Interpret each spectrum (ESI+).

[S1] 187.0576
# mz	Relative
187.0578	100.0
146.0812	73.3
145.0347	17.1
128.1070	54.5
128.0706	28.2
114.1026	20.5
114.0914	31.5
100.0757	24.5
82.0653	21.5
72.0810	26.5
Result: By mass alone: 82.0653 C5H8N+. Elutes at 0.3 min.

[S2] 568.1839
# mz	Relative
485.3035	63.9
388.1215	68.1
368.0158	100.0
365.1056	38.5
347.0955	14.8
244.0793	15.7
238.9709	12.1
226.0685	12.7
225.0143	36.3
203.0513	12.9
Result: Precursor loses C6H12O6 to 388.1215, C8H13NO5 to 365.1056, C12H20O10 to 244.0793. Elutes at 0.3 min.

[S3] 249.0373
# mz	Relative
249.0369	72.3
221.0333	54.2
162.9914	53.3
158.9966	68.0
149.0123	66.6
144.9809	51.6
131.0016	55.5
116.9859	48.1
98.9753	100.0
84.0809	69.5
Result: Not annotated. Elutes at 0.3 min.

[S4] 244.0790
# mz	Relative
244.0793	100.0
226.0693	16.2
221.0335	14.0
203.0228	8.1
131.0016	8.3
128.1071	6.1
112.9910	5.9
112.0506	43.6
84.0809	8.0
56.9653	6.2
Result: Best ion formula, uncertain: C8H15NNaO6+. A better scan would help confirm this. Elutes at 0.3 min.

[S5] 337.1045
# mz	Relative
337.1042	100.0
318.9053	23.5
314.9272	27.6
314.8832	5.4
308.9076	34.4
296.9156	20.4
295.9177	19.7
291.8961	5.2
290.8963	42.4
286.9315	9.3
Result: Best ion formula, uncertain: C18H18NaO5+. This ion alone may not settle the call. Much of the strong signal is not assigned to this ion. Elutes at 0.2 min.

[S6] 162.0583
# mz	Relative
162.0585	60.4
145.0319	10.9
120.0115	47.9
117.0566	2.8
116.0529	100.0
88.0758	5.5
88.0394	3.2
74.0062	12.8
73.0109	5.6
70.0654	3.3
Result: [M+H]+ of C6H11NO2S; best candidate, uncertain: S-allyl-L-cysteine, C=CCSCC(N)C(=O)O. Likely class: Carboxylic acids and derivatives. Estimated probability 0.58. Elutes at 0.4 min.
Peak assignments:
  m/z 73.0109 C3H5S+ loss of C3H7NO2
  m/z 74.0062 C2H4NS+ loss of C4H8O2
  m/z 88.0758 C4H10NO+ loss of C2H2OS
  m/z 116.0529 C5H10NS+ loss of CH2O2
  m/z 120.0115 C3H6NO2S+ loss of C3H6
  m/z 145.0319 C6H9O2S+ loss of NH3
  m/z 162.0585 C6H12NO2S+ (precursor)
Possible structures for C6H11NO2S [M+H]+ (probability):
  S-allyl-L-cysteine, C=CCSCC(N)C(=O)O, p=58%
  6-methylthiomorpholine-3-carboxylic acid, CC1CNC(C(=O)O)CS1, p=5%
  5-methylthiomorpholine-3-carboxylic acid, CC1CSCC(C(=O)O)N1, p=3%
  something else, p=34%

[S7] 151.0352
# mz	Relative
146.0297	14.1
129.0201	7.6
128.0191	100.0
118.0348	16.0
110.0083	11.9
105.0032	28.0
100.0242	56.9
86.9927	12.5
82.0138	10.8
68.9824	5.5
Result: Probably not a sample metabolite as such: magnesium adduct ion, MgC5H7N2O2+. Estimated probability 0.79. Elutes at 0.2 min.

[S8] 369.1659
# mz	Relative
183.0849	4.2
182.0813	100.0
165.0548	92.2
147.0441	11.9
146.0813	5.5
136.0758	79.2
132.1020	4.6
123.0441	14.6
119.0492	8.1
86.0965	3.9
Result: Best ion formula, uncertain: C17H25N2O7+. Likely class: Carboxylic acids and derivatives. Estimated probability 0.67. Elutes at 0.4 min.
Peak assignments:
  m/z 119.0492 C8H7O+
  m/z 123.0441 C7H7O2+
  m/z 132.1020 C6H14NO2+
  m/z 136.0758 C8H10NO+
  m/z 146.0813 C6H12NO3+
  m/z 147.0441 C9H7O2+
  m/z 165.0548 C9H9O3+
  m/z 182.0813 C9H12NO3+

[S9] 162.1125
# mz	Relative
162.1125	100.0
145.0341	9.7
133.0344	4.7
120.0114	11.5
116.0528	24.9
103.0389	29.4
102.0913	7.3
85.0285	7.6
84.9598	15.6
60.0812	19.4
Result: Composition C7H16NO3+; not identified further. Elutes at 0.3 min.

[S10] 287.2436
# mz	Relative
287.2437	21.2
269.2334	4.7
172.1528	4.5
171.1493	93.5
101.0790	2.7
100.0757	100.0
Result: Likely N1,N12-Diacetylspermine, CC(=O)NCCCNCCCCNCCCNC(C)=O (C14H30N4O2, [M+H]+). Likely class: Carboximidic acids and derivatives. Estimated probability 0.73. Elutes at 0.3 min.
Peak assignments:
  m/z 100.0757 C5H10NO+ (*CCCNC(C)=O)
  m/z 171.1493 C9H19N2O+ (*CCCCNCCCNC(C)=O)
  m/z 269.2334 C14H29N4O+ loss of H2O
  m/z 287.2437 C14H31N4O2+ (precursor)
Possible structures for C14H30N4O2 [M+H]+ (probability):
  N1,N12-Diacetylspermine, CC(=O)NCCCNCCCCNCCCNC(C)=O, p=73%
  something else, p=27%

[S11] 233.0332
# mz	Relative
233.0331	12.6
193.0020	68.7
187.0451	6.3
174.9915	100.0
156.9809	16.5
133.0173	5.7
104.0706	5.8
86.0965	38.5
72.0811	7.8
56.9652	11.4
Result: Reads as metal adduct ion. Estimated probability 0.55. Elutes at 0.3 min.

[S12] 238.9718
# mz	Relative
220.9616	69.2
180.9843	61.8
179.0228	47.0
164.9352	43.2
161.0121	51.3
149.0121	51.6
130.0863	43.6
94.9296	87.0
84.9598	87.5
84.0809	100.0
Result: Precursor loses H2O to 220.9616. Elutes at 0.3 min.

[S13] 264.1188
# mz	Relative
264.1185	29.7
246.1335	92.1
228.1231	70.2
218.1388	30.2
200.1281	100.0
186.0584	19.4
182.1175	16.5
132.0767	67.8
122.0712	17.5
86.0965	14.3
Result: Composition C9H18N3O6+; not identified further. This ion alone may not settle the call. Much of the strong signal is not assigned to this ion. Elutes at 0.4 min.

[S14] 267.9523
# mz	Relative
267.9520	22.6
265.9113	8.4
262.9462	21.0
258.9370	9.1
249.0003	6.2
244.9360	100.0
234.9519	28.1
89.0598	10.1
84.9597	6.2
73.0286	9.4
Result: Reads as inorganic or metal-containing ion. Estimated probability 0.80. Elutes at 0.2 min.

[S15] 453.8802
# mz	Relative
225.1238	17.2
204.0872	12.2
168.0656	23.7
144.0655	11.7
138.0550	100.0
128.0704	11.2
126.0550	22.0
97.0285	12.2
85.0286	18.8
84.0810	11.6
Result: Reads as inorganic or metal-containing ion. A better scan would help confirm this. Estimated probability 0.78. Elutes at 0.2 min.

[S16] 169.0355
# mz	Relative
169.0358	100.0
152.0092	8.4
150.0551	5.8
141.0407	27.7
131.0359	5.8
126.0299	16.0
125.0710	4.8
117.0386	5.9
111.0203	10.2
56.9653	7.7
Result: [M+H]+ of C5H4N4O3; best candidate, uncertain: Uric acid, O=c1[nH]c(=O)c2[nH]c(O)nc2[nH]1. Elutes at 0.4 min.

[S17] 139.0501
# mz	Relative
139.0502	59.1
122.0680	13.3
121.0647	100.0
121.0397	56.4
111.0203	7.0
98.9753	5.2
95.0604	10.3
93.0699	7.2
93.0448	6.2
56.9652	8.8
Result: Composition C6H7N2O2+; not identified further. Elutes at 0.4 min.

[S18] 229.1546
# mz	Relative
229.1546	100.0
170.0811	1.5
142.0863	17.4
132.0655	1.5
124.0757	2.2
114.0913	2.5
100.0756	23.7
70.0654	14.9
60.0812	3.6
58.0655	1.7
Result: [M]+ of C11H21N2O3; best candidate, uncertain: Tmap, CC(C(=O)N1CCCC1C(=O)[O-])[N+](C)(C)C. Likely class: Carboxylic acids and derivatives. Estimated probability 0.68. Elutes at 0.3 min.
Peak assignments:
  m/z 58.0655 C3H8N+
  m/z 60.0812 C3H10N+
  m/z 70.0654 C4H8N+
  m/z 100.0756 C5H10NO+
  m/z 114.0913 C6H12NO+
  m/z 124.0757 C7H10NO+
  m/z 132.0655 C5H10NO3+ loss of C6H11N
  m/z 142.0863 C7H12NO2+ loss of C4H9NO
  m/z 170.0811 C8H12NO3+ loss of C3H9N
  m/z 229.1546 C11H21N2O3+ (precursor)
Possible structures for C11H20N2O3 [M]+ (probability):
  Tmap, CC(C(=O)N1CCCC1C(=O)[O-])[N+](C)(C)C, p=68%
  something else, p=32%

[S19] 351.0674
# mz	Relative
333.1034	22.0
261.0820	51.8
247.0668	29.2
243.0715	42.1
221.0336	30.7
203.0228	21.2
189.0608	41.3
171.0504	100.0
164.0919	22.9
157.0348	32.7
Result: Not annotated. Elutes at 0.3 min.

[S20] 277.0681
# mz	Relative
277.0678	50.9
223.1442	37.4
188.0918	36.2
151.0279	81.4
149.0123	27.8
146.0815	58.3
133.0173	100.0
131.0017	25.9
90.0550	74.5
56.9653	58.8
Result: Probably not a sample metabolite as such: calcium adduct ion, CaC6H18N2O6Na+. Estimated probability 0.53. Elutes at 0.3 min.

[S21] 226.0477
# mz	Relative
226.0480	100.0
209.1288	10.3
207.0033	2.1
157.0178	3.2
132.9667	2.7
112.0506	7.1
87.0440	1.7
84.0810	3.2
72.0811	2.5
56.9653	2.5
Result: By mass alone: 112.0506 C4H6N3O+, 87.0440 C4H7O2+, 84.0810 C5H10N+, 72.0811 C4H10N+. Often a marker: 84.0810 (lysine or pipecolate immonium); isomers are possible. Elutes at 0.3 min.

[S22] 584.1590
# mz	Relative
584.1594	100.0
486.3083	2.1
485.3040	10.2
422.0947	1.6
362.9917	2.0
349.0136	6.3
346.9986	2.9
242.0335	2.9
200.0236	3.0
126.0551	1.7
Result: Best ion formula, uncertain: C20H35KNO16+. A better scan would help confirm this. Elutes at 0.3 min.

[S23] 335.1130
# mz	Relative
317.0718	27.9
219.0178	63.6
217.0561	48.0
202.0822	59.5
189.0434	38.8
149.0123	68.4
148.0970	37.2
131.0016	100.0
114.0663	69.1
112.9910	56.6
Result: By mass alone: 148.0970 C6H14NO3+, 114.0663 C4H8N3O+. Elutes at 0.3 min.

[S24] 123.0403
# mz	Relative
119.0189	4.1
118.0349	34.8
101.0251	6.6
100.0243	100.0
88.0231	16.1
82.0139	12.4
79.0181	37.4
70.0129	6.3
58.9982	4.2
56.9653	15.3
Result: Probably not a sample metabolite as such: magnesium adduct ion, MgC4H7N2O+. A better scan would help confirm this. Estimated probability 0.90. Elutes at 0.2 min.

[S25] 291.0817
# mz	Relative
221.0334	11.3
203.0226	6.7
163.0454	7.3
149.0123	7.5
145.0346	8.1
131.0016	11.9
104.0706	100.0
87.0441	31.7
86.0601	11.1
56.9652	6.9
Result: By mass alone: 104.0706 C4H10NO2+, 87.0441 C4H7O2+, 86.0601 C4H8NO+. Elutes at 0.3 min.

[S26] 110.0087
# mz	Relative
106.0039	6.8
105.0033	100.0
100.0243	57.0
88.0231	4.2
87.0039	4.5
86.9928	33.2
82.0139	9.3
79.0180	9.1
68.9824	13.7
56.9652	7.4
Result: Probably not a sample metabolite as such: magnesium adduct ion, MgC3H4NO2+. Estimated probability 0.97. Elutes at 0.2 min.

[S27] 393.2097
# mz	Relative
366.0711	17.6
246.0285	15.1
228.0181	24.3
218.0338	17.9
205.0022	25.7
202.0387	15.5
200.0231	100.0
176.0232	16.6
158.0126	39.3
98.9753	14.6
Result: Composition C16H34NaO9+; not identified further. This ion alone may not settle the call. Elutes at 0.2 min.

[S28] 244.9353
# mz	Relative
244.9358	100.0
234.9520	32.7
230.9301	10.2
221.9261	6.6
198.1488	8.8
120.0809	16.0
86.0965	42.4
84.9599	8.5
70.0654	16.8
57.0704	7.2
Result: Reads as inorganic or metal-containing ion. A better scan would help confirm this. Estimated probability 0.78. Elutes at 0.2 min.

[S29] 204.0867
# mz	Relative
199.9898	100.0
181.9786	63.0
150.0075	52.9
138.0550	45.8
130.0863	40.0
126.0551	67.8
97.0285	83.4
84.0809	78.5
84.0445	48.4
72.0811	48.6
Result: Ion C8H14NO5+, likely [M+H]+ of C8H13NO5; structure open. Elutes at 0.2 min.

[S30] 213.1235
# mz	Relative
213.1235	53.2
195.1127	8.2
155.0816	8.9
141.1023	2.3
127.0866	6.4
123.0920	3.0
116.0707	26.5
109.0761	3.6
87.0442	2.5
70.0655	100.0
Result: Likely Pro-Pro, O=C(O)C1CCCN1C(=O)C1CCCN1 or a close isomer (C10H16N2O3, [M+H]+). Likely class: Carboxylic acids and derivatives. Estimated probability 0.72. Elutes at 0.3 min.
Peak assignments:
  m/z 70.0655 C4H8N+
  m/z 116.0707 C5H10NO2+ loss of C5H7NO
  m/z 127.0866 C6H11N2O+ loss of C4H6O2
  m/z 155.0816 C7H11N2O2+ loss of C3H6O
  m/z 195.1127 C10H15N2O2+ loss of H2O
  m/z 213.1235 C10H17N2O3+ (precursor)
Possible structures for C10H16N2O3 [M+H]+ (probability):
  Pro-Pro, O=C(O)C1CCCN1C(=O)C1CCCN1, p=72%
  something else, p=28%

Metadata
Organism: Homo sapiens
MS platform: Q Exactive
Study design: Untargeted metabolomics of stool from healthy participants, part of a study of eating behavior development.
Method: C18 RP-UHPLC, Q Exactive, positive mode
Material: stool
Extract: ethanol-water (9:1)
Clinical group: healthy
Project: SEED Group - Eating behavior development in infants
Keywords: Metabolomics
Repository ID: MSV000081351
